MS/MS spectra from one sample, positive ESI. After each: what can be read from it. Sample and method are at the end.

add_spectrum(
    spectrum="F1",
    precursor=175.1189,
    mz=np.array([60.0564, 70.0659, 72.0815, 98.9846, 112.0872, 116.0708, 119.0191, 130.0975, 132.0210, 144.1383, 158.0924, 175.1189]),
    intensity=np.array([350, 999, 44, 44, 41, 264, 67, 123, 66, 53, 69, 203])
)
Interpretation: Tentatively Arginine, NC(N)=NCCCC(N)C(=O)O (C6H14N4O2, [M+H]+). Class: Carboxylic acids and derivatives. Estimated probability 0.68. Energy setting: 27.5.
Possible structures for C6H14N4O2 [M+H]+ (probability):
- Arginine, NC(N)=NCCCC(N)C(=O)O: 0.68
- none of these: 0.32
Assigned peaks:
- m/z 175.1189 C6H15N4O2+ (precursor)
- m/z 158.0924 C6H12N3O2+
- m/z 130.0975 C5H12N3O+
- m/z 116.0708 C5H10NO2+
- m/z 112.0872 C5H10N3+
- m/z 72.0815 C4H10N+
- m/z 70.0659 C4H8N+

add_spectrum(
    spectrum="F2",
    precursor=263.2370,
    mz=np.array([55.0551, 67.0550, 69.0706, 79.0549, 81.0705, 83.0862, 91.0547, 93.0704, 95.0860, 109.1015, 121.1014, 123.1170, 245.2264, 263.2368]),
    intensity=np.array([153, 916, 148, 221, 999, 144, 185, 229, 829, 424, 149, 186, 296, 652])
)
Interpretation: The ion is C18H31O+. Class: Fatty Acyls. Estimated probability 1.00. Energy setting: 27.5.
Assigned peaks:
- m/z 263.2368 C18H31O+ (precursor)
- m/z 245.2264 C18H29+
- m/z 123.1170 C9H15+
- m/z 121.1014 C9H13+
- m/z 109.1015 C8H13+
- m/z 95.0860 C7H11+
- m/z 93.0704 C7H9+
- m/z 91.0547 C7H7+
- m/z 83.0862 C6H11+
- m/z 81.0705 C6H9+
- m/z 79.0549 C6H7+
- m/z 69.0706 C5H9+
- m/z 67.0550 C5H7+
- m/z 55.0551 C4H7+

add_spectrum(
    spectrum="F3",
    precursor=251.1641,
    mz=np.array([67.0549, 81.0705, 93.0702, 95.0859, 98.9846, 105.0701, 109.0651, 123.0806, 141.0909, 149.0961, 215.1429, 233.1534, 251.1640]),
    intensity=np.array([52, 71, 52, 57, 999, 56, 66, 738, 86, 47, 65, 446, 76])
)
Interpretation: The ion is C15H23O3+. Estimated probability 1.00. Energy setting: 27.5.
Assigned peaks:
- m/z 251.1640 C15H23O3+ (precursor)
- m/z 233.1534 C15H21O2+
- m/z 215.1429 C15H19O+
- m/z 149.0961 C10H13O+
- m/z 141.0909 C8H13O2+
- m/z 123.0806 C8H11O+
- m/z 109.0651 C7H9O+
- m/z 105.0701 C8H9+
- m/z 95.0859 C7H11+
- m/z 93.0702 C7H9+
- m/z 81.0705 C6H9+
- m/z 67.0549 C5H7+

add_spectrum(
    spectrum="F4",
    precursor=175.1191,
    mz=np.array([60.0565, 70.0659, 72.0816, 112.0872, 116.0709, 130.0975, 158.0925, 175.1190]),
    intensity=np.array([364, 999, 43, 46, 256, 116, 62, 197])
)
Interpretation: Tentatively Arginine, NC(N)=NCCCC(N)C(=O)O (C6H14N4O2, [M+H]+). Class: Carboxylic acids and derivatives. Estimated probability 0.69. Energy setting: 27.5.
Possible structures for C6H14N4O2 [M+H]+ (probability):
- Arginine, NC(N)=NCCCC(N)C(=O)O: 0.69
- none of these: 0.31
Assigned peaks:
- m/z 175.1190 C6H15N4O2+ (precursor)
- m/z 158.0925 C6H12N3O2+
- m/z 130.0975 C5H12N3O+
- m/z 116.0709 C5H10NO2+
- m/z 112.0872 C5H10N3+
- m/z 72.0816 C4H10N+
- m/z 70.0659 C4H8N+

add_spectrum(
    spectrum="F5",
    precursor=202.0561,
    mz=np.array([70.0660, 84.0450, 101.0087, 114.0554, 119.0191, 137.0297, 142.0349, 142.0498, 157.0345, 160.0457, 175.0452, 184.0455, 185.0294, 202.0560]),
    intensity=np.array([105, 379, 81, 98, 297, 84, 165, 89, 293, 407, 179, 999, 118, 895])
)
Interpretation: Mass differences fit H2O to 184.0455, HCN to 175.0452, C2H2O to 160.0457, CH3NO to 157.0345. Energy setting: 27.5.

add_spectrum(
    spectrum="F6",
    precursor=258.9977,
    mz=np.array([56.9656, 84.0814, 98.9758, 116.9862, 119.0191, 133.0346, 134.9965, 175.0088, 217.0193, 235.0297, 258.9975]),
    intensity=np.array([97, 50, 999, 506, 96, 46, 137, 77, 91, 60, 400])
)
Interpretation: Reads as inorganic or metal-containing ion. Estimated probability 0.80. Energy setting: 27.5.

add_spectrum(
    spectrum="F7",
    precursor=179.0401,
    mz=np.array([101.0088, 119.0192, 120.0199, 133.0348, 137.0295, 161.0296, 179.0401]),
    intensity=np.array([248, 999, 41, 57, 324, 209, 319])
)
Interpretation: Mass differences fit H2O to 161.0296, C2H2O to 137.0295, C2H4O2 to 119.0192. Energy setting: 27.5.

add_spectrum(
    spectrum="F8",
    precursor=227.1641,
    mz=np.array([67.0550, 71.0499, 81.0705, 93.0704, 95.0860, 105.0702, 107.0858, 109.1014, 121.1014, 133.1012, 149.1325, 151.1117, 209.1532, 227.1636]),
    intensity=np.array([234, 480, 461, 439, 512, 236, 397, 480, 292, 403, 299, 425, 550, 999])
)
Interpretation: C13H23O3+; most likely C13H22O3 as [M+H]+. No structure assigned. Estimated probability 0.84. Energy setting: 27.5.
Assigned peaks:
- m/z 227.1636 C13H23O3+ (precursor)
- m/z 209.1532 C13H21O2+
- m/z 151.1117 C10H15O+
- m/z 149.1325 C11H17+
- m/z 133.1012 C10H13+
- m/z 121.1014 C9H13+
- m/z 109.1014 C8H13+
- m/z 107.0858 C8H11+
- m/z 105.0702 C8H9+
- m/z 95.0860 C7H11+
- m/z 93.0704 C7H9+
- m/z 81.0705 C6H9+
- m/z 71.0499 C4H7O+
- m/z 67.0550 C5H7+

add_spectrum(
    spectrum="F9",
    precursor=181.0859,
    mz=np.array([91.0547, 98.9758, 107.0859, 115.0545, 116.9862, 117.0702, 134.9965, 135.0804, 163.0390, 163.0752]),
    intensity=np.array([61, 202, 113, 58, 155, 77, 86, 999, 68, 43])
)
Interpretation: C10H13O3+; most likely C10H12O3 as [M+H]+. No structure assigned. Estimated probability 0.87. Energy setting: 27.5.
Assigned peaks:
- m/z 163.0752 C10H11O2+
- m/z 135.0804 C9H11O+
- m/z 117.0702 C9H9+
- m/z 115.0545 C9H7+
- m/z 107.0859 C8H11+
- m/z 91.0547 C7H7+

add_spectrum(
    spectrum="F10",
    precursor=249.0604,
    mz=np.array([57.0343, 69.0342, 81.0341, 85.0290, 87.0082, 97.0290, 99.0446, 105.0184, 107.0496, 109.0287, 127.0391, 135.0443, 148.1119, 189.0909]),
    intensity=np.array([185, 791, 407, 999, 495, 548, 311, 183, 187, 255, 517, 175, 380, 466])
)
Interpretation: [M+H-H2O]+ of C9H14O9; a weak lead is O=C(O)CC(=O)OCC1OC(O)C(O)C(O)C1O or something close to it. Estimated probability 0.50. Energy setting: 27.5.
Possible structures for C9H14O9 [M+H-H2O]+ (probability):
- O=C(O)CC(=O)OCC1OC(O)C(O)C(O)C1O: 0.50
- O=CC(O)C(O)C(O)C(O)COC(=O)CC(=O)O: 0.04
- none of these: 0.46
Assigned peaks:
- m/z 135.0443 C8H7O2+
- m/z 127.0391 C6H7O3+
- m/z 109.0287 C6H5O2+
- m/z 107.0496 C7H7O+
- m/z 105.0184 C3H5O4+
- m/z 99.0446 C5H7O2+
- m/z 97.0290 C5H5O2+
- m/z 87.0082 C3H3O3+
- m/z 85.0290 C4H5O2+
- m/z 81.0341 C5H5O+
- m/z 69.0342 C4H5O+
- m/z 57.0343 C3H5O+

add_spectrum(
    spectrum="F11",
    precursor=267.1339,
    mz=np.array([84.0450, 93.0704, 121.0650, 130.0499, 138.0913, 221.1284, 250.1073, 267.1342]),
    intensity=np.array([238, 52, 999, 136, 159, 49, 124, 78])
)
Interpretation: Likely gamma-glutamyltyramine, NC(CCC(=O)NCCc1ccc(O)cc1)C(=O)O (C13H18N2O4, [M+H]+). Class: Carboxylic acids and derivatives. Estimated probability 0.72. Energy setting: 27.5.
Possible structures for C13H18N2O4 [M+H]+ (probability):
- gamma-glutamyltyramine, NC(CCC(=O)NCCc1ccc(O)cc1)C(=O)O: 0.72
- NC(=O)CCC(NCCc1ccc(O)cc1)C(=O)O: 0.03
- none of these: 0.25
Assigned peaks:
- m/z 267.1342 C13H19N2O4+ (precursor)
- m/z 250.1073 C13H16NO4+
- m/z 221.1284 C12H17N2O2+
- m/z 138.0913 C8H12NO+ from *NCCc1ccc(O)cc1
- m/z 130.0499 C5H8NO3+ from *C(=O)CCC(N)C(=O)O
- m/z 121.0650 C8H9O+ from *CCc1ccc(O)cc1
- m/z 93.0704 C7H9+
- m/z 84.0450 C4H6NO+

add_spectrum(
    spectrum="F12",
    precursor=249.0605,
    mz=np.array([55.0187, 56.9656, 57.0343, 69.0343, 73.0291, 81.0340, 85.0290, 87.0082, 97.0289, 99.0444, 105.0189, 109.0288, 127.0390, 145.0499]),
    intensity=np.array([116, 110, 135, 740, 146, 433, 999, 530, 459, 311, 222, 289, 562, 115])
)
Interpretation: [M+H-H2O]+ of C9H14O9; a weak lead is O=C(O)CC(=O)OCC1OC(O)C(O)C(O)C1O or something close to it. Estimated probability 0.52. Energy setting: 27.5.
Possible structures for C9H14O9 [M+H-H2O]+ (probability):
- O=C(O)CC(=O)OCC1OC(O)C(O)C(O)C1O: 0.52
- O=CC(O)C(O)C(O)C(O)COC(=O)CC(=O)O: 0.04
- none of these: 0.44
Assigned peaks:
- m/z 145.0499 C6H9O4+
- m/z 127.0390 C6H7O3+
- m/z 109.0288 C6H5O2+
- m/z 105.0189 C3H5O4+
- m/z 99.0444 C5H7O2+
- m/z 97.0289 C5H5O2+
- m/z 87.0082 C3H3O3+
- m/z 85.0290 C4H5O2+
- m/z 81.0340 C5H5O+
- m/z 73.0291 C3H5O2+
- m/z 69.0343 C4H5O+
- m/z 57.0343 C3H5O+
- m/z 55.0187 C3H3O+

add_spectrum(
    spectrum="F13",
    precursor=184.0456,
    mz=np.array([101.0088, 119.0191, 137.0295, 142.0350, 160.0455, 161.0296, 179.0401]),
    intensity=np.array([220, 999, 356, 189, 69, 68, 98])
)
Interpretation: Reads as magnesium adduct ion (MgC6H10NO4+). Estimated probability 0.63. Energy setting: 27.5.

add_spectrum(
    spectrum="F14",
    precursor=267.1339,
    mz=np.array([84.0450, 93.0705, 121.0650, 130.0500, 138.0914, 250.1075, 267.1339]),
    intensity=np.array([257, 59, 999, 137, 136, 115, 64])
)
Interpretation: Likely gamma-glutamyltyramine, NC(CCC(=O)NCCc1ccc(O)cc1)C(=O)O (C13H18N2O4, [M+H]+). Class: Carboxylic acids and derivatives. Estimated probability 0.71. Energy setting: 27.5.
Possible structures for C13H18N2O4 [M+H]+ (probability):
- gamma-glutamyltyramine, NC(CCC(=O)NCCc1ccc(O)cc1)C(=O)O: 0.71
- NC(=O)CCC(NCCc1ccc(O)cc1)C(=O)O: 0.03
- none of these: 0.26
Assigned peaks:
- m/z 267.1339 C13H19N2O4+ (precursor)
- m/z 250.1075 C13H16NO4+
- m/z 138.0914 C8H12NO+ from *NCCc1ccc(O)cc1
- m/z 130.0500 C5H8NO3+ from *C(=O)CCC(N)C(=O)O
- m/z 121.0650 C8H9O+ from *CCc1ccc(O)cc1
- m/z 93.0705 C7H9+
- m/z 84.0450 C4H6NO+

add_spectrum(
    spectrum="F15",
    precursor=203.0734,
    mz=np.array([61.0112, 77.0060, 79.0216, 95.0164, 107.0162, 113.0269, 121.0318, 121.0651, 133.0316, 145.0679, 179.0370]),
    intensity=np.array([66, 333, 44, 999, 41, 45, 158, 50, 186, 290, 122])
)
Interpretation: Tentative formulas, best first: C9H15O3S+ (score 0.75, explains 74%). If C9H15O3S+: main product ions: 145.0679 C7H13OS+, 133.0316 C5H9O2S+, 121.0651 C8H9O+, 121.0318 C4H9O2S+, 107.0162 C3H7O2S+, 95.0164 C2H7O2S+, 79.0216 C2H7OS+, 77.0060 C2H5OS+, 61.0112 C2H5S+. Energy setting: 27.5.

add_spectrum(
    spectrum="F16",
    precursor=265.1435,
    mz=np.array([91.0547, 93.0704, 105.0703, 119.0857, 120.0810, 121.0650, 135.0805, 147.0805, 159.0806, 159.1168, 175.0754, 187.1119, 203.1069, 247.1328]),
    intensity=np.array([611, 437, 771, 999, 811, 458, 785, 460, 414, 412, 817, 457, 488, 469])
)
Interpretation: Mass differences fit H2O to 247.1328, C6H10O4 to 119.0857. Low-mass fragments fit 159.1168 C12H15+, 135.0805 C9H11O+, 121.0650 C8H9O+, 120.0810 C8H10N+, 119.0857 C9H11+, 105.0703 C8H9+, 93.0704 C7H9+, 91.0547 C7H7+. Energy setting: 27.5.

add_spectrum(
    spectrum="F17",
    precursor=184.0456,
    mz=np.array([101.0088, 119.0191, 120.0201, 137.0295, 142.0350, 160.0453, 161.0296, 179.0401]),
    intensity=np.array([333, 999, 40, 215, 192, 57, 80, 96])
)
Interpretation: Reads as magnesium adduct ion (MgC6H10NO4+). Estimated probability 0.63. Energy setting: 27.5.

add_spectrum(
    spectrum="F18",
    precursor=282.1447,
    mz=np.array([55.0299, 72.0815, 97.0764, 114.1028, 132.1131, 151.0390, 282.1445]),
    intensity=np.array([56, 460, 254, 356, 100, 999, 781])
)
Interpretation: Tentatively COc1cc(C(=O)OCCCCN=C(N)N)ccc1O (C13H19N3O4, [M+H]+). Class: Benzene and substituted derivatives. Estimated probability 0.60. Energy setting: 27.5.
Possible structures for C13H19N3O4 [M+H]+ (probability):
- COc1cc(C(=O)OCCCCN=C(N)N)ccc1O: 0.60
- none of these: 0.40
Assigned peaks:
- m/z 282.1445 C13H20N3O4+ (precursor)
- m/z 151.0390 C8H7O3+
- m/z 132.1131 C5H14N3O+
- m/z 114.1028 C5H12N3+
- m/z 97.0764 C5H9N2+
- m/z 72.0815 C4H10N+
- m/z 55.0299 C2H3N2+

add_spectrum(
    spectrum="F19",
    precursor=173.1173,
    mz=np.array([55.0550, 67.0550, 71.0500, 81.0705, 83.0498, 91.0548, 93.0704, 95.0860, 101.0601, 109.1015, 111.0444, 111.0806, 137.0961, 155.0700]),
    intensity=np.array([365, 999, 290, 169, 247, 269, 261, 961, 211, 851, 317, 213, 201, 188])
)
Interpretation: C9H17O3+; most likely C9H16O3 as [M+H]+. No structure assigned. Estimated probability 0.86. Energy setting: 27.5.
Assigned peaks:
- m/z 137.0961 C9H13O+
- m/z 111.0806 C7H11O+
- m/z 111.0444 C6H7O2+
- m/z 109.1015 C8H13+
- m/z 101.0601 C5H9O2+
- m/z 95.0860 C7H11+
- m/z 93.0704 C7H9+
- m/z 91.0548 C7H7+
- m/z 83.0498 C5H7O+
- m/z 81.0705 C6H9+
- m/z 71.0500 C4H7O+
- m/z 67.0550 C5H7+
- m/z 55.0550 C4H7+

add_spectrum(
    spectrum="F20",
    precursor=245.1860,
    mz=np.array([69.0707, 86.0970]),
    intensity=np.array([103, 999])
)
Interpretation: [M+H]+ of C12H24N2O3; a weak lead is H-Leu-Ile-OH, CCC(C)C(NC(=O)C(N)CC(C)C)C(=O)O or something close to it. Class: Carboxylic acids and derivatives. Estimated probability 0.52. Energy setting: 27.5.
Possible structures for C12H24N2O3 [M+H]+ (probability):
- Isoleucylisoleucine, CCC(C)C(N)C(=O)NC(C(=O)O)C(C)CC: 0.06
- Leucylleucine, CC(C)CC(N)C(=O)NC(CC(C)C)C(=O)O: 0.05
- H-Leu-Ile-OH, CCC(C)C(NC(=O)C(N)CC(C)C)C(=O)O: 0.05
- H-Ile-Leu-OH, CCC(C)C(N)C(=O)NC(CC(C)C)C(=O)O: 0.04
- none of these: 0.80
Assigned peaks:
- m/z 86.0970 C5H12N+
- m/z 69.0707 C5H9+

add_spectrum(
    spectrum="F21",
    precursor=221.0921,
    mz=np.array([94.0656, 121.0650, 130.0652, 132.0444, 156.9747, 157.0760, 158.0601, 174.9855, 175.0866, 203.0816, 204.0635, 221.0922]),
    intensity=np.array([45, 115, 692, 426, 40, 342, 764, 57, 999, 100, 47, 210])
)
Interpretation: Tentatively Oxindolylalanine, NC(CC1C(=O)Nc2ccccc21)C(=O)O (C11H12N2O3, [M+H]+). Estimated probability 0.62. Energy setting: 27.5.
Possible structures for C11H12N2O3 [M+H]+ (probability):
- Oxindolylalanine, NC(CC1C(=O)Nc2ccccc21)C(=O)O: 0.62
- O=C(O)C1CC2c3ccccc3NOC2N1: 0.04
- 2-(3-amino-2-oxo-3,4-dihydro-1H-quinolin-4-yl)acetic acid, NC1C(=O)Nc2ccccc2C1CC(=O)O: 0.04
- O=C(O)C1CC2(O)c3ccccc3NC2N1: 0.03
- none of these: 0.27
Assigned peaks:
- m/z 221.0922 C11H13N2O3+ (precursor)
- m/z 203.0816 C11H11N2O2+
- m/z 175.0866 C10H11N2O+
- m/z 158.0601 C10H8NO+
- m/z 157.0760 C10H9N2+
- m/z 132.0444 C8H6NO+
- m/z 130.0652 C9H8N+
- m/z 121.0650 C8H9O+
- m/z 94.0656 C6H8N+

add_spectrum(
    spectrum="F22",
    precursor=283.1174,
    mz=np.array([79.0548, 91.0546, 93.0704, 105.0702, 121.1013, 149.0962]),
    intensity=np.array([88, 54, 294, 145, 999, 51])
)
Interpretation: C14H19O6+; most likely C14H18O6 as [M+H]+. No structure assigned. Estimated probability 0.84. Energy setting: 27.5.
Assigned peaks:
- m/z 149.0962 C10H13O+
- m/z 121.1013 C9H13+
- m/z 105.0702 C8H9+
- m/z 93.0704 C7H9+
- m/z 91.0546 C7H7+
- m/z 79.0548 C6H7+

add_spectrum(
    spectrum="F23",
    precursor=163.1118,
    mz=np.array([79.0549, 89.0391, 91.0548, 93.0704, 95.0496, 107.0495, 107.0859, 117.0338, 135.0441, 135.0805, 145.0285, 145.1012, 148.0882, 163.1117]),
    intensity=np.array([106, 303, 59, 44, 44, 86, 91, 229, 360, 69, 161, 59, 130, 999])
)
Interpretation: The ion is C11H15O+. Estimated probability 1.00. Energy setting: 27.5.
Assigned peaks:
- m/z 163.1117 C11H15O+ (precursor)
- m/z 148.0882 C10H12O+•
- m/z 145.1012 C11H13+
- m/z 135.0805 C9H11O+
- m/z 107.0859 C8H11+
- m/z 107.0495 C7H7O+
- m/z 95.0496 C6H7O+
- m/z 93.0704 C7H9+
- m/z 91.0548 C7H7+
- m/z 89.0391 C7H5+
- m/z 79.0549 C6H7+

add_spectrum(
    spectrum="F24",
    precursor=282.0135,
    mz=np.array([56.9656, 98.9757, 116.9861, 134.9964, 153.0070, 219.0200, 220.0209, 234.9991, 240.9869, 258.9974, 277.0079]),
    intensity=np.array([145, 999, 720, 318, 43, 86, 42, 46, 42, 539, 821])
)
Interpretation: Reads as calcium adduct ion (CaC6H12NO9+). Estimated probability 0.74. Energy setting: 27.5.

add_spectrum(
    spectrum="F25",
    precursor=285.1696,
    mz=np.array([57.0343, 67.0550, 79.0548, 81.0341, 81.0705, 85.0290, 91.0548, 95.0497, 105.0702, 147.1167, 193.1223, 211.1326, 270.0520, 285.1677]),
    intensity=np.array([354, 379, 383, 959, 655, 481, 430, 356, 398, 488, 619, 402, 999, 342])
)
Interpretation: C15H25O5+; most likely C15H24O5 as [M+H]+. No structure assigned. Estimated probability 0.72. Energy setting: 27.5.
Possible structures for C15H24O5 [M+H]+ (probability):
- O=C(CCCCCCCc1ccco1)OCC(O)CO (in silico): 0.11
- CCC=CCC1C(=O)CCC1CC(=O)OCC(O)CO: 0.10
- none of these: 0.79
Assigned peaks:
- m/z 285.1677 C15H25O5+ (precursor)
- m/z 211.1326 C12H19O3+
- m/z 193.1223 C12H17O2+
- m/z 147.1167 C11H15+
- m/z 105.0702 C8H9+
- m/z 95.0497 C6H7O+
- m/z 91.0548 C7H7+
- m/z 85.0290 C4H5O2+
- m/z 81.0705 C6H9+
- m/z 81.0341 C5H5O+
- m/z 79.0548 C6H7+
- m/z 67.0550 C5H7+
- m/z 57.0343 C3H5O+

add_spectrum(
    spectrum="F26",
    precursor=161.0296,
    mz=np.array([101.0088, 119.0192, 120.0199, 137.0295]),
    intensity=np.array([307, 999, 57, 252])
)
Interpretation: Reads as magnesium adduct ion (MgC4H9O5+). Estimated probability 0.83. Energy setting: 27.5.

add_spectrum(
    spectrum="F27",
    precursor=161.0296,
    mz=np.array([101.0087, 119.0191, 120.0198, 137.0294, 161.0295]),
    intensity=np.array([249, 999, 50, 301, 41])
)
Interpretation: Reads as magnesium adduct ion (MgC4H9O5+). Estimated probability 0.83. Energy setting: 27.5.

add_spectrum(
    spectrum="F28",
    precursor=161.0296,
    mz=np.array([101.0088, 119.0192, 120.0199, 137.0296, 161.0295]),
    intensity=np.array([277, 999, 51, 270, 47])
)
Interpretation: Reads as magnesium adduct ion (MgC4H9O5+). Estimated probability 0.83. Energy setting: 27.5.

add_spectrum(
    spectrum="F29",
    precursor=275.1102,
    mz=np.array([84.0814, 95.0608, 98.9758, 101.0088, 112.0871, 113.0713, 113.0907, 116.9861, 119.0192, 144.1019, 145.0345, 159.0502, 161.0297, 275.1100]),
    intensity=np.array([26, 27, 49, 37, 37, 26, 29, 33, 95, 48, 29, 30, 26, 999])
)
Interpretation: Low-mass fragments fit 144.1019 C7H14NO2+, 113.0713 C5H9N2O+, 112.0871 C5H10N3+, 95.0608 C5H7N2+, 84.0814 C5H10N+. Energy setting: 27.5.

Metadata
Organism listed for the study: Leonurus japonicus
Mass spectrometer: Q Exactive
Project: Reference metabolome of Leonurus japonicus, several tissues, redundant spectra removed
